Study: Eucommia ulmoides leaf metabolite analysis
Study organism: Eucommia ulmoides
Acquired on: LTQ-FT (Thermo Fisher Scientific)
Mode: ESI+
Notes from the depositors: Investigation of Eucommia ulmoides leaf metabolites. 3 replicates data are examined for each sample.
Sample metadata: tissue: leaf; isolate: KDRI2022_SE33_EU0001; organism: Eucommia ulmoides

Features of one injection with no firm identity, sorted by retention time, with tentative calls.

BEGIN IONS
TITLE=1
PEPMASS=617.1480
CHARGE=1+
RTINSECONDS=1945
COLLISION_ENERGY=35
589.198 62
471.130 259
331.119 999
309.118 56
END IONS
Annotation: Ion formula probably C27H30NaO15+. Another ion of the same compound would help confirm this.
Peak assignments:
  331.119 C18H19O6+

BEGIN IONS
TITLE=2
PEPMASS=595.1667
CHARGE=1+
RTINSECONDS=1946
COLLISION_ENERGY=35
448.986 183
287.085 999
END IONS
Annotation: Ion formula probably C27H31O15+. A better scan would help confirm this.

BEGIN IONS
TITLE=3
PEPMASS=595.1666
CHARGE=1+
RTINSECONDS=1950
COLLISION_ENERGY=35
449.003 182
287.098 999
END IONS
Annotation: Ion formula probably C27H31O15+.
Peak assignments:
  287.098 C9H19O10+

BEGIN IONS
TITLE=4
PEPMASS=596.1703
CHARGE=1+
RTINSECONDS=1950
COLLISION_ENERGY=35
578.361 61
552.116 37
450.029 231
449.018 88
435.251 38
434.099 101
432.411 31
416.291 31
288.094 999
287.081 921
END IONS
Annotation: Ion formula probably C27H31O15+. The selected precursor is its M+1 isotope peak.

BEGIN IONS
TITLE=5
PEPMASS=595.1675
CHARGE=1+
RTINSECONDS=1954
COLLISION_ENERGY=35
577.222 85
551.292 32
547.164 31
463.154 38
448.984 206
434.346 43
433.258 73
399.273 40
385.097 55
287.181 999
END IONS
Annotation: Ion formula probably C27H31O15+. A better scan would help confirm this.
Peak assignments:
  385.097 C13H21O13+
  287.181 C22H23+

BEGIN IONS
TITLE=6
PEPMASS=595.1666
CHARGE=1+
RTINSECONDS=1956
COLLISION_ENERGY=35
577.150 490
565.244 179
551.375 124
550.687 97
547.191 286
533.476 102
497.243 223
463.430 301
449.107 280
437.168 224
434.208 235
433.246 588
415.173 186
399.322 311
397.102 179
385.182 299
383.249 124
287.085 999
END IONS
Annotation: Ion formula probably C27H31O15+. Much of the strong signal is not assigned to this ion.

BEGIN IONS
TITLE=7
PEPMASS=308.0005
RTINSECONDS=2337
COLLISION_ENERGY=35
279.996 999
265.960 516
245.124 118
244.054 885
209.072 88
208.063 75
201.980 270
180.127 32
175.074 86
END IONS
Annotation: Reads as inorganic or metal-containing ion. A better scan would help confirm this.

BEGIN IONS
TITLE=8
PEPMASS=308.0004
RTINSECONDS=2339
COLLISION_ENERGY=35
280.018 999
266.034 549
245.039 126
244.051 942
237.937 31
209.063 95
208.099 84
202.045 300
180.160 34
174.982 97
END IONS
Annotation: Reads as inorganic or metal-containing ion. A better scan would help confirm this.

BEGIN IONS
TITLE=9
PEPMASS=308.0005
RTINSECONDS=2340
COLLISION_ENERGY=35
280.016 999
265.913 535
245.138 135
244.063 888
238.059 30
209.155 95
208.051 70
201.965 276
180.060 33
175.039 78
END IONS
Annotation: Reads as inorganic or metal-containing ion. A better scan would help confirm this.

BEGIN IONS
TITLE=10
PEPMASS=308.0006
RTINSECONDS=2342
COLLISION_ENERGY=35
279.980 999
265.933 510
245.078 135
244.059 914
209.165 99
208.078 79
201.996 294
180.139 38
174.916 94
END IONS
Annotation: Reads as inorganic or metal-containing ion.

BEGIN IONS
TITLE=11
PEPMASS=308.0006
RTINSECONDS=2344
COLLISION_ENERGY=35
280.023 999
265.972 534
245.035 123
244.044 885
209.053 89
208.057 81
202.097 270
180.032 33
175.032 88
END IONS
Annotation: Reads as inorganic or metal-containing ion. A better scan would help confirm this.

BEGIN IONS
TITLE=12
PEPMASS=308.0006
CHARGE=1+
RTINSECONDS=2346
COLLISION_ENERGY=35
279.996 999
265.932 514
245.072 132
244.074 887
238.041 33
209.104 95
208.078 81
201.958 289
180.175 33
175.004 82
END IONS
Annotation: Reads as inorganic or metal-containing ion. A better scan would help confirm this.

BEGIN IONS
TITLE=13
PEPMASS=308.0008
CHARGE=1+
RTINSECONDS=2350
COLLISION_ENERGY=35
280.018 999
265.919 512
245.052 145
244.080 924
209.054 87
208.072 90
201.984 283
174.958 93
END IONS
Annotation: Reads as inorganic or metal-containing ion. A better scan would help confirm this.

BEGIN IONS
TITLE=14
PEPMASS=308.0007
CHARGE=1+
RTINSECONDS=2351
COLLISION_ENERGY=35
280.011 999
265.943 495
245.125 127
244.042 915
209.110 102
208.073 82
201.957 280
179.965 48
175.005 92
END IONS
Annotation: Reads as inorganic or metal-containing ion. A better scan would help confirm this.

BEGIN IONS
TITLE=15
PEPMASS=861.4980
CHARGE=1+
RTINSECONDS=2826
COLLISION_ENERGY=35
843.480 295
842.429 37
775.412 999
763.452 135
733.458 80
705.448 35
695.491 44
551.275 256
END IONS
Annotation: Ion formula probably C45H74NaO14+. Much of the strong signal is not assigned to this ion.

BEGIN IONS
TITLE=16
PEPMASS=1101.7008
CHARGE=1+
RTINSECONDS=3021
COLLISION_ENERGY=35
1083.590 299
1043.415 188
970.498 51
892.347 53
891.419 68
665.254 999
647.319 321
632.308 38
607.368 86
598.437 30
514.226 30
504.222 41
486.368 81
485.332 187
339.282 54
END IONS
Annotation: [M+H]+ of C60H92N8O11; a weak lead is Aureobasidin A, CCC(C)C1NC(=O)C2CCCN2C(=O)C(Cc2ccccc2)N(C)C(=O)C(Cc2ccccc2)NC(=O)C(C(C)C)N(C)C(=O)C(C(C)CC)OC(=O)C(C(C)(C)O)N(C)C(=O)C(CC(C)C)NC(=O)C(C(C)C)N(C)C1=O or something close to it. A better scan would help confirm this.
Chance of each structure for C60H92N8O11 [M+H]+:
  Aureobasidin A, CCC(C)C1NC(=O)C2CCCN2C(=O)C(Cc2ccccc2)N(C)C(=O)C(Cc2ccccc2)NC(=O)C(C(C)C)N(C)C(=O)C(C(C)CC)OC(=O)C(C(C)(C)O)N(C)C(=O)C(CC(C)C)NC(=O)C(C(C)C)N(C)C1=O, p=0.52
  CCC(C)C1OC(=O)C(C(C)(C)O)N(C)C(=O)C(CC(C)C)NC(=O)C(C(C)C)N(C)C(=O)C(CC(C)C)NC(=O)C2CCCN2C(=O)C(Cc2ccccc2)N(C)C(=O)C(Cc2ccccc2)NC(=O)C(C(C)C)N(C)C1=O, p=0.11
  CCC(C)C1N=C(O)C2CCCN2C(=O)C(C(O)c2ccccc2)N(C)C(=O)C(Cc2ccccc2)N=C(O)C(C(C)C)N(C)C(=O)C(C(C)CC)OC(=O)C(C(C)C)N(C)C(=O)C(CC(C)C)N=C(O)C(C(C)C)N(C)C1=O, p=0.07
  CCC(C)C1NC(=O)C2CCCN2C(=O)C(Cc2ccccc2)N(C)C(=O)C(Cc2ccccc2)NC(=O)C(C(C)C)N(C)C(=O)C(C(C)CC)OC(=O)C(C(O)CC)N(C)C(=O)C(CC(C)C)NC(=O)C(C(C)C)N(C)C1=O, p=0.05
  CCC(C)C1NC(=O)C2CCCN2C(=O)C(Cc2ccccc2)N(C)C(=O)C(Cc2ccccc2)NC(=O)C(C(C)C)N(C)C(=O)C(C(C)CC)OC(=O)C(C(C)CO)N(C)C(=O)C(CC(C)C)NC(=O)C(C(C)C)N(C)C1=O, p=0.05
  none of these, p=0.20
Peak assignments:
  665.254 C32H37N6O10+

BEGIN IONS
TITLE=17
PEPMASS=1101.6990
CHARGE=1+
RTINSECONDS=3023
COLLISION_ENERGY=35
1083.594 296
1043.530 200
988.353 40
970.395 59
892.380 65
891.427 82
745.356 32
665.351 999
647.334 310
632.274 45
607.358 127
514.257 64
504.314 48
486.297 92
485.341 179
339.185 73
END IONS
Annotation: [M+H]+ of C60H92N8O11; a weak lead is Aureobasidin A, CCC(C)C1NC(=O)C2CCCN2C(=O)C(Cc2ccccc2)N(C)C(=O)C(Cc2ccccc2)NC(=O)C(C(C)C)N(C)C(=O)C(C(C)CC)OC(=O)C(C(C)(C)O)N(C)C(=O)C(CC(C)C)NC(=O)C(C(C)C)N(C)C1=O or something close to it.
Chance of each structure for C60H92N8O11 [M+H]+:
  Aureobasidin A, CCC(C)C1NC(=O)C2CCCN2C(=O)C(Cc2ccccc2)N(C)C(=O)C(Cc2ccccc2)NC(=O)C(C(C)C)N(C)C(=O)C(C(C)CC)OC(=O)C(C(C)(C)O)N(C)C(=O)C(CC(C)C)NC(=O)C(C(C)C)N(C)C1=O, p=0.56
  none of these, p=0.44

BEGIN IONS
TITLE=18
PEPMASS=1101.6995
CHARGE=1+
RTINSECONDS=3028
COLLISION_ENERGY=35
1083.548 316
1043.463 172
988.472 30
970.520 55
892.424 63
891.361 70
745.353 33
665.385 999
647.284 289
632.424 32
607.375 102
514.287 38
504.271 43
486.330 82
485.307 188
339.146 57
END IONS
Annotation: [M+H]+ of C60H92N8O11; a weak lead is Aureobasidin A, CCC(C)C1NC(=O)C2CCCN2C(=O)C(Cc2ccccc2)N(C)C(=O)C(Cc2ccccc2)NC(=O)C(C(C)C)N(C)C(=O)C(C(C)CC)OC(=O)C(C(C)(C)O)N(C)C(=O)C(CC(C)C)NC(=O)C(C(C)C)N(C)C1=O or something close to it. Likely class: Peptidomimetics.
Chance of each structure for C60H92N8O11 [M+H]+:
  Aureobasidin A, CCC(C)C1NC(=O)C2CCCN2C(=O)C(Cc2ccccc2)N(C)C(=O)C(Cc2ccccc2)NC(=O)C(C(C)C)N(C)C(=O)C(C(C)CC)OC(=O)C(C(C)(C)O)N(C)C(=O)C(CC(C)C)NC(=O)C(C(C)C)N(C)C1=O, p=0.56
  CCC(C)C1OC(=O)C(C(C)(C)O)N(C)C(=O)C(CC(C)C)NC(=O)C(C(C)C)N(C)C(=O)C(CC(C)C)NC(=O)C2CCCN2C(=O)C(Cc2ccccc2)N(C)C(=O)C(Cc2ccccc2)NC(=O)C(C(C)C)N(C)C1=O, p=0.12
  CCC(C)C1N=C(O)C2CCCN2C(=O)C(C(O)c2ccccc2)N(C)C(=O)C(Cc2ccccc2)N=C(O)C(C(C)C)N(C)C(=O)C(C(C)CC)OC(=O)C(C(C)C)N(C)C(=O)C(CC(C)C)N=C(O)C(C(C)C)N(C)C1=O, p=0.08
  CCC(C)C1NC(=O)C2CCCN2C(=O)C(Cc2ccccc2)N(C)C(=O)C(Cc2ccccc2)NC(=O)C(C(C)C)N(C)C(=O)C(C(C)CC)OC(=O)C(C(O)CC)N(C)C(=O)C(CC(C)C)NC(=O)C(C(C)C)N(C)C1=O, p=0.06
  CCC(C)C1NC(=O)C2CCCN2C(=O)C(Cc2ccccc2)N(C)C(=O)C(Cc2ccccc2)NC(=O)C(C(C)C)N(C)C(=O)C(C(C)CC)OC(=O)C(C(C)CO)N(C)C(=O)C(CC(C)C)NC(=O)C(C(C)C)N(C)C1=O, p=0.05
  none of these, p=0.13

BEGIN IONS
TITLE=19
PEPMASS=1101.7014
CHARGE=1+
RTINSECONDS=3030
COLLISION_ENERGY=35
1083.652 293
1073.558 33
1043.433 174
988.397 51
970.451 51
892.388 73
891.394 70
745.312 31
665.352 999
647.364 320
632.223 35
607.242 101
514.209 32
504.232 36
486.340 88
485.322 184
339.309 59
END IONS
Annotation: [M+H]+ of C60H92N8O11; a weak lead is Aureobasidin A, CCC(C)C1NC(=O)C2CCCN2C(=O)C(Cc2ccccc2)N(C)C(=O)C(Cc2ccccc2)NC(=O)C(C(C)C)N(C)C(=O)C(C(C)CC)OC(=O)C(C(C)(C)O)N(C)C(=O)C(CC(C)C)NC(=O)C(C(C)C)N(C)C1=O or something close to it. A better scan would help confirm this.
Chance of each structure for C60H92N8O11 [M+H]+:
  Aureobasidin A, CCC(C)C1NC(=O)C2CCCN2C(=O)C(Cc2ccccc2)N(C)C(=O)C(Cc2ccccc2)NC(=O)C(C(C)C)N(C)C(=O)C(C(C)CC)OC(=O)C(C(C)(C)O)N(C)C(=O)C(CC(C)C)NC(=O)C(C(C)C)N(C)C1=O, p=0.52
  CCC(C)C1OC(=O)C(C(C)(C)O)N(C)C(=O)C(CC(C)C)NC(=O)C(C(C)C)N(C)C(=O)C(CC(C)C)NC(=O)C2CCCN2C(=O)C(Cc2ccccc2)N(C)C(=O)C(Cc2ccccc2)NC(=O)C(C(C)C)N(C)C1=O, p=0.11
  CCC(C)C1N=C(O)C2CCCN2C(=O)C(C(O)c2ccccc2)N(C)C(=O)C(Cc2ccccc2)N=C(O)C(C(C)C)N(C)C(=O)C(C(C)CC)OC(=O)C(C(C)C)N(C)C(=O)C(CC(C)C)N=C(O)C(C(C)C)N(C)C1=O, p=0.07
  CCC(C)C1NC(=O)C2CCCN2C(=O)C(Cc2ccccc2)N(C)C(=O)C(Cc2ccccc2)NC(=O)C(C(C)C)N(C)C(=O)C(C(C)CC)OC(=O)C(C(O)CC)N(C)C(=O)C(CC(C)C)NC(=O)C(C(C)C)N(C)C1=O, p=0.05
  CCC(C)C1NC(=O)C2CCCN2C(=O)C(Cc2ccccc2)N(C)C(=O)C(Cc2ccccc2)NC(=O)C(C(C)C)N(C)C(=O)C(C(C)CC)OC(=O)C(C(C)CO)N(C)C(=O)C(CC(C)C)NC(=O)C(C(C)C)N(C)C1=O, p=0.05
  none of these, p=0.20
Peak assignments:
  339.309 C19H39N4O+

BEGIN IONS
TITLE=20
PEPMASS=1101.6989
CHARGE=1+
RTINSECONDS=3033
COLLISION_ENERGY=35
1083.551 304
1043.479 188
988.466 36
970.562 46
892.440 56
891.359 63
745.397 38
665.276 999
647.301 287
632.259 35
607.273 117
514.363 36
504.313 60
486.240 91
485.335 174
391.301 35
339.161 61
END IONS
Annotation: [M+H]+ of C60H92N8O11; a weak lead is Aureobasidin A, CCC(C)C1NC(=O)C2CCCN2C(=O)C(Cc2ccccc2)N(C)C(=O)C(Cc2ccccc2)NC(=O)C(C(C)C)N(C)C(=O)C(C(C)CC)OC(=O)C(C(C)(C)O)N(C)C(=O)C(CC(C)C)NC(=O)C(C(C)C)N(C)C1=O or something close to it. A better scan would help confirm this.
Chance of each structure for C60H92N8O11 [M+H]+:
  Aureobasidin A, CCC(C)C1NC(=O)C2CCCN2C(=O)C(Cc2ccccc2)N(C)C(=O)C(Cc2ccccc2)NC(=O)C(C(C)C)N(C)C(=O)C(C(C)CC)OC(=O)C(C(C)(C)O)N(C)C(=O)C(CC(C)C)NC(=O)C(C(C)C)N(C)C1=O, p=0.52
  CCC(C)C1OC(=O)C(C(C)(C)O)N(C)C(=O)C(CC(C)C)NC(=O)C(C(C)C)N(C)C(=O)C(CC(C)C)NC(=O)C2CCCN2C(=O)C(Cc2ccccc2)N(C)C(=O)C(Cc2ccccc2)NC(=O)C(C(C)C)N(C)C1=O, p=0.11
  CCC(C)C1N=C(O)C2CCCN2C(=O)C(C(O)c2ccccc2)N(C)C(=O)C(Cc2ccccc2)N=C(O)C(C(C)C)N(C)C(=O)C(C(C)CC)OC(=O)C(C(C)C)N(C)C(=O)C(CC(C)C)N=C(O)C(C(C)C)N(C)C1=O, p=0.07
  CCC(C)C1NC(=O)C2CCCN2C(=O)C(Cc2ccccc2)N(C)C(=O)C(Cc2ccccc2)NC(=O)C(C(C)C)N(C)C(=O)C(C(C)CC)OC(=O)C(C(O)CC)N(C)C(=O)C(CC(C)C)NC(=O)C(C(C)C)N(C)C1=O, p=0.05
  CCC(C)C1NC(=O)C2CCCN2C(=O)C(Cc2ccccc2)N(C)C(=O)C(Cc2ccccc2)NC(=O)C(C(C)C)N(C)C(=O)C(C(C)CC)OC(=O)C(C(C)CO)N(C)C(=O)C(CC(C)C)NC(=O)C(C(C)C)N(C)C1=O, p=0.05
  none of these, p=0.20

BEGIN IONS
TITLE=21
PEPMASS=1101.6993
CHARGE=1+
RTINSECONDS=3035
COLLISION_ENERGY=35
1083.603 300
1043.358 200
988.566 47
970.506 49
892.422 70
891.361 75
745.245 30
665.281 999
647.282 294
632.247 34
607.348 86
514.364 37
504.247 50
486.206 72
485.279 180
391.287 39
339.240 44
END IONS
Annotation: [M+H]+ of C60H92N8O11; a weak lead is Aureobasidin A, CCC(C)C1NC(=O)C2CCCN2C(=O)C(Cc2ccccc2)N(C)C(=O)C(Cc2ccccc2)NC(=O)C(C(C)C)N(C)C(=O)C(C(C)CC)OC(=O)C(C(C)(C)O)N(C)C(=O)C(CC(C)C)NC(=O)C(C(C)C)N(C)C1=O or something close to it. A better scan would help confirm this.
Chance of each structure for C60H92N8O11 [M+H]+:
  Aureobasidin A, CCC(C)C1NC(=O)C2CCCN2C(=O)C(Cc2ccccc2)N(C)C(=O)C(Cc2ccccc2)NC(=O)C(C(C)C)N(C)C(=O)C(C(C)CC)OC(=O)C(C(C)(C)O)N(C)C(=O)C(CC(C)C)NC(=O)C(C(C)C)N(C)C1=O, p=0.52
  CCC(C)C1OC(=O)C(C(C)(C)O)N(C)C(=O)C(CC(C)C)NC(=O)C(C(C)C)N(C)C(=O)C(CC(C)C)NC(=O)C2CCCN2C(=O)C(Cc2ccccc2)N(C)C(=O)C(Cc2ccccc2)NC(=O)C(C(C)C)N(C)C1=O, p=0.11
  CCC(C)C1N=C(O)C2CCCN2C(=O)C(C(O)c2ccccc2)N(C)C(=O)C(Cc2ccccc2)N=C(O)C(C(C)C)N(C)C(=O)C(C(C)CC)OC(=O)C(C(C)C)N(C)C(=O)C(CC(C)C)N=C(O)C(C(C)C)N(C)C1=O, p=0.07
  CCC(C)C1NC(=O)C2CCCN2C(=O)C(Cc2ccccc2)N(C)C(=O)C(Cc2ccccc2)NC(=O)C(C(C)C)N(C)C(=O)C(C(C)CC)OC(=O)C(C(O)CC)N(C)C(=O)C(CC(C)C)NC(=O)C(C(C)C)N(C)C1=O, p=0.05
  CCC(C)C1NC(=O)C2CCCN2C(=O)C(Cc2ccccc2)N(C)C(=O)C(Cc2ccccc2)NC(=O)C(C(C)C)N(C)C(=O)C(C(C)CC)OC(=O)C(C(C)CO)N(C)C(=O)C(CC(C)C)NC(=O)C(C(C)C)N(C)C1=O, p=0.05
  none of these, p=0.20
Peak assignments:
  665.281 C34H41N4O10+

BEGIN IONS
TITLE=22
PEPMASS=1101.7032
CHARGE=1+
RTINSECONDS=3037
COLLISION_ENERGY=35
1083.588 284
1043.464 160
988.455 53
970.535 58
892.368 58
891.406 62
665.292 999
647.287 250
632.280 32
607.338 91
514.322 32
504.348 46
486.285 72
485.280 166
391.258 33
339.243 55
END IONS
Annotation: [M+H]+ of C60H92N8O11; a weak lead is Aureobasidin A, CCC(C)C1NC(=O)C2CCCN2C(=O)C(Cc2ccccc2)N(C)C(=O)C(Cc2ccccc2)NC(=O)C(C(C)C)N(C)C(=O)C(C(C)CC)OC(=O)C(C(C)(C)O)N(C)C(=O)C(CC(C)C)NC(=O)C(C(C)C)N(C)C1=O or something close to it. A better scan would help confirm this.
Chance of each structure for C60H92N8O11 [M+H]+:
  Aureobasidin A, CCC(C)C1NC(=O)C2CCCN2C(=O)C(Cc2ccccc2)N(C)C(=O)C(Cc2ccccc2)NC(=O)C(C(C)C)N(C)C(=O)C(C(C)CC)OC(=O)C(C(C)(C)O)N(C)C(=O)C(CC(C)C)NC(=O)C(C(C)C)N(C)C1=O, p=0.52
  CCC(C)C1OC(=O)C(C(C)(C)O)N(C)C(=O)C(CC(C)C)NC(=O)C(C(C)C)N(C)C(=O)C(CC(C)C)NC(=O)C2CCCN2C(=O)C(Cc2ccccc2)N(C)C(=O)C(Cc2ccccc2)NC(=O)C(C(C)C)N(C)C1=O, p=0.11
  CCC(C)C1N=C(O)C2CCCN2C(=O)C(C(O)c2ccccc2)N(C)C(=O)C(Cc2ccccc2)N=C(O)C(C(C)C)N(C)C(=O)C(C(C)CC)OC(=O)C(C(C)C)N(C)C(=O)C(CC(C)C)N=C(O)C(C(C)C)N(C)C1=O, p=0.07
  CCC(C)C1NC(=O)C2CCCN2C(=O)C(Cc2ccccc2)N(C)C(=O)C(Cc2ccccc2)NC(=O)C(C(C)C)N(C)C(=O)C(C(C)CC)OC(=O)C(C(O)CC)N(C)C(=O)C(CC(C)C)NC(=O)C(C(C)C)N(C)C1=O, p=0.05
  CCC(C)C1NC(=O)C2CCCN2C(=O)C(Cc2ccccc2)N(C)C(=O)C(Cc2ccccc2)NC(=O)C(C(C)C)N(C)C(=O)C(C(C)CC)OC(=O)C(C(C)CO)N(C)C(=O)C(CC(C)C)NC(=O)C(C(C)C)N(C)C1=O, p=0.05
  none of these, p=0.20
Peak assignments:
  339.243 C22H31N2O+

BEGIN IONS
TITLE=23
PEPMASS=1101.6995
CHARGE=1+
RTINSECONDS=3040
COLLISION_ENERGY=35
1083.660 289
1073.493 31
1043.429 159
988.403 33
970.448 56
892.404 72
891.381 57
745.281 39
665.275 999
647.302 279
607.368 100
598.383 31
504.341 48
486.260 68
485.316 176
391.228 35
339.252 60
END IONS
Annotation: [M+H]+ of C60H92N8O11; a weak lead is Aureobasidin A, CCC(C)C1NC(=O)C2CCCN2C(=O)C(Cc2ccccc2)N(C)C(=O)C(Cc2ccccc2)NC(=O)C(C(C)C)N(C)C(=O)C(C(C)CC)OC(=O)C(C(C)(C)O)N(C)C(=O)C(CC(C)C)NC(=O)C(C(C)C)N(C)C1=O or something close to it. A better scan would help confirm this.
Chance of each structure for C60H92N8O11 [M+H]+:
  Aureobasidin A, CCC(C)C1NC(=O)C2CCCN2C(=O)C(Cc2ccccc2)N(C)C(=O)C(Cc2ccccc2)NC(=O)C(C(C)C)N(C)C(=O)C(C(C)CC)OC(=O)C(C(C)(C)O)N(C)C(=O)C(CC(C)C)NC(=O)C(C(C)C)N(C)C1=O, p=0.52
  CCC(C)C1OC(=O)C(C(C)(C)O)N(C)C(=O)C(CC(C)C)NC(=O)C(C(C)C)N(C)C(=O)C(CC(C)C)NC(=O)C2CCCN2C(=O)C(Cc2ccccc2)N(C)C(=O)C(Cc2ccccc2)NC(=O)C(C(C)C)N(C)C1=O, p=0.11
  CCC(C)C1N=C(O)C2CCCN2C(=O)C(C(O)c2ccccc2)N(C)C(=O)C(Cc2ccccc2)N=C(O)C(C(C)C)N(C)C(=O)C(C(C)CC)OC(=O)C(C(C)C)N(C)C(=O)C(CC(C)C)N=C(O)C(C(C)C)N(C)C1=O, p=0.07
  CCC(C)C1NC(=O)C2CCCN2C(=O)C(Cc2ccccc2)N(C)C(=O)C(Cc2ccccc2)NC(=O)C(C(C)C)N(C)C(=O)C(C(C)CC)OC(=O)C(C(O)CC)N(C)C(=O)C(CC(C)C)NC(=O)C(C(C)C)N(C)C1=O, p=0.05
  CCC(C)C1NC(=O)C2CCCN2C(=O)C(Cc2ccccc2)N(C)C(=O)C(Cc2ccccc2)NC(=O)C(C(C)C)N(C)C(=O)C(C(C)CC)OC(=O)C(C(C)CO)N(C)C(=O)C(CC(C)C)NC(=O)C(C(C)C)N(C)C1=O, p=0.05
  none of these, p=0.20
Peak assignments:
  665.275 C35H41N2O11+

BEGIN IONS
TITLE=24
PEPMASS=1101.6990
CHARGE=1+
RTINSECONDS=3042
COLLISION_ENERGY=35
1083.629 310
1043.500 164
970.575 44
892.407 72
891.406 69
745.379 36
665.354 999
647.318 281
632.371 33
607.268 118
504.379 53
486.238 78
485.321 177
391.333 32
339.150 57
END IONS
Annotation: [M+H]+ of C60H92N8O11; a weak lead is Aureobasidin A, CCC(C)C1NC(=O)C2CCCN2C(=O)C(Cc2ccccc2)N(C)C(=O)C(Cc2ccccc2)NC(=O)C(C(C)C)N(C)C(=O)C(C(C)CC)OC(=O)C(C(C)(C)O)N(C)C(=O)C(CC(C)C)NC(=O)C(C(C)C)N(C)C1=O or something close to it.
Chance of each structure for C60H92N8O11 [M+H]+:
  Aureobasidin A, CCC(C)C1NC(=O)C2CCCN2C(=O)C(Cc2ccccc2)N(C)C(=O)C(Cc2ccccc2)NC(=O)C(C(C)C)N(C)C(=O)C(C(C)CC)OC(=O)C(C(C)(C)O)N(C)C(=O)C(CC(C)C)NC(=O)C(C(C)C)N(C)C1=O, p=0.57
  none of these, p=0.43

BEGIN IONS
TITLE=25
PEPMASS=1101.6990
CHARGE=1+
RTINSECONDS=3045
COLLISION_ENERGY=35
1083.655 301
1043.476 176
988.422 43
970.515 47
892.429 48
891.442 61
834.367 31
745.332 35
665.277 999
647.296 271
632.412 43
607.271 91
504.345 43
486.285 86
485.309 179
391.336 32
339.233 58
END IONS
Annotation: [M+H]+ of C60H92N8O11; a weak lead is Aureobasidin A, CCC(C)C1NC(=O)C2CCCN2C(=O)C(Cc2ccccc2)N(C)C(=O)C(Cc2ccccc2)NC(=O)C(C(C)C)N(C)C(=O)C(C(C)CC)OC(=O)C(C(C)(C)O)N(C)C(=O)C(CC(C)C)NC(=O)C(C(C)C)N(C)C1=O or something close to it. A better scan would help confirm this.
Chance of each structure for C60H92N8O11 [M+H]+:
  Aureobasidin A, CCC(C)C1NC(=O)C2CCCN2C(=O)C(Cc2ccccc2)N(C)C(=O)C(Cc2ccccc2)NC(=O)C(C(C)C)N(C)C(=O)C(C(C)CC)OC(=O)C(C(C)(C)O)N(C)C(=O)C(CC(C)C)NC(=O)C(C(C)C)N(C)C1=O, p=0.52
  CCC(C)C1OC(=O)C(C(C)(C)O)N(C)C(=O)C(CC(C)C)NC(=O)C(C(C)C)N(C)C(=O)C(CC(C)C)NC(=O)C2CCCN2C(=O)C(Cc2ccccc2)N(C)C(=O)C(Cc2ccccc2)NC(=O)C(C(C)C)N(C)C1=O, p=0.10
  CCC(C)C1N=C(O)C2CCCN2C(=O)C(C(O)c2ccccc2)N(C)C(=O)C(Cc2ccccc2)N=C(O)C(C(C)C)N(C)C(=O)C(C(C)CC)OC(=O)C(C(C)C)N(C)C(=O)C(CC(C)C)N=C(O)C(C(C)C)N(C)C1=O, p=0.04
  CCC(C)C1NC(=O)C2CCCN2C(=O)C(Cc2ccccc2)N(C)C(=O)C(Cc2ccccc2)NC(=O)C(C(C)C)N(C)C(=O)C(C(C)CC)OC(=O)C(C(O)CC)N(C)C(=O)C(CC(C)C)NC(=O)C(C(C)C)N(C)C1=O, p=0.04
  CCC(C)C1NC(=O)C2CCCN2C(=O)C(Cc2ccccc2)N(C)C(=O)C(Cc2ccccc2)NC(=O)C(C(C)C)N(C)C(=O)C(C(C)CC)OC(=O)C(C(C)CO)N(C)C(=O)C(CC(C)C)NC(=O)C(C(C)C)N(C)C1=O, p=0.03
  none of these, p=0.27
